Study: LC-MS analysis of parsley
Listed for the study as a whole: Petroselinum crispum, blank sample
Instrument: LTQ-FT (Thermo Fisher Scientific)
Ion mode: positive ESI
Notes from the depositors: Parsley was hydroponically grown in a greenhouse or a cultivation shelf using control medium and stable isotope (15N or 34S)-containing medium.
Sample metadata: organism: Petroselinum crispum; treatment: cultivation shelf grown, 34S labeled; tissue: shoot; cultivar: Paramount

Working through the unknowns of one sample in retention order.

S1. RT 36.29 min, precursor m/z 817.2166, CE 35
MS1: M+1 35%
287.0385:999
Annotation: Tentative composition C38H41O20+. A better scan would help confirm this.

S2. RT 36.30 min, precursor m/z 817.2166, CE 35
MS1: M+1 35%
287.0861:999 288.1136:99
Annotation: Tentative composition C38H41O20+. A better scan would help confirm this.
Possible structures (probability): COc1cc(C=CC(=O)OCC2OC(OCC3OC(Oc4cc5c(O)cc(O)cc5[o+]c4-c4ccc(O)c(O)c4)C(O)C(O)C3O)C(O)C(O)C2O)cc(OC)c1O as [M]+ (17%); COc1cc(C=CC(=O)OCC2OC(Oc3ccc(-c4oc5cc(O)cc(O)c5c(=O)c4OC4OC(CO)C(O)C(O)C4O)cc3)C(O)C(O)C2O)cc(OC)c1O as [M+H]+ (6%); COc1cc(C=CC(=O)OCC2OC(OC3C(Oc4c(-c5ccc(O)cc5)oc5cc(O)cc(O)c5c4=O)OC(CO)C(O)C3O)C(O)C(O)C2O)cc(OC)c1O as [M+H]+ (3%); Alatanin 1, COc1cc(C=CC(=O)OC2C(COC3OC(CO)C(O)C(O)C3O)OC(Oc3cc4c(O)cc(O)cc4[o+]c3-c3ccc(O)c(O)c3)C(O)C2O)cc(OC)c1O as [M]+ (3%); COc1cc(C=CC(=O)OC2C(CO)OC(OCC3OC(Oc4cc5c(O)cc(O)cc5[o+]c4-c4ccc(O)c(O)c4)C(O)C(O)C3O)C(O)C2O)cc(OC)c1O as [M]+ (3%); none of these (68%)

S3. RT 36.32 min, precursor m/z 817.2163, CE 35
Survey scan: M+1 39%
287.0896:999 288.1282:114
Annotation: Tentative composition C38H41O20+. A better scan would help confirm this.
